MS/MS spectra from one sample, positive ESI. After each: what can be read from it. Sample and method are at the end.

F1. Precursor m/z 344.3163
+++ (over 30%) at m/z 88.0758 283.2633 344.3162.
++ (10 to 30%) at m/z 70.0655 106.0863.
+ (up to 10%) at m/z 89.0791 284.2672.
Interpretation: [M+H]+ of C20H41NO3; a weak lead is N,N-bis(2-hydroxyethyl)hexadecanamide, CCCCCCCCCCCCCCCC(=O)N(CCO)CCO or something close to it. Likely class: Fatty Acyls. Elutes at 5.1 min.
Ranked candidates for C20H41NO3 [M+H]+: N,N-bis(2-hydroxyethyl)hexadecanamide, CCCCCCCCCCCCCCCC(=O)N(CCO)CCO, p=0.66; 2-(2-hydroxyethylamino)ethyl hexadecanoate, CCCCCCCCCCCCCCCC(=O)OCCNCCO (in silico), p=0.04; other, p=0.30
Fragment ions: 344.3162 precursor; 283.2633 C18H35O2+; 106.0863 C4H12NO2+; 88.0758 C4H10NO+; 70.0655 C4H8N+

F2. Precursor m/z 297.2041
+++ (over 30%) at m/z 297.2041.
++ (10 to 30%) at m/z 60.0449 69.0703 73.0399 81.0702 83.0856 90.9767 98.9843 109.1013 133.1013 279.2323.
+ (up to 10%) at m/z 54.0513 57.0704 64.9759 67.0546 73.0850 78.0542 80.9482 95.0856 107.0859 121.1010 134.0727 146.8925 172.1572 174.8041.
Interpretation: Tentative composition C15H30NaO4+. Elutes at 5.1 min.

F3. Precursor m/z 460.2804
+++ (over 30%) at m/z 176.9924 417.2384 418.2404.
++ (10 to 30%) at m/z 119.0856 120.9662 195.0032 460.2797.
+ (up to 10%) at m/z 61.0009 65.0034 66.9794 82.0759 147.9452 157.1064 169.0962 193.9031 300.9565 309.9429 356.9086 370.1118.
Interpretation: Ion C21H44NNaO6P+, likely [M+Na]+ of C21H44NO6P; structure open. This scan alone may not settle the call. Elutes at 5.2 min.
Fragment ions: 460.2797 precursor; 417.2384 C19H39NaO6P+; 195.0032 C3H9NaO6P+; 176.9924 C3H7NaO5P+; 119.0856 C9H11+; 66.9794 CNaO2+

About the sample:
Source: Homo sapiens
Instrument: Q Exactive
Material: human milk
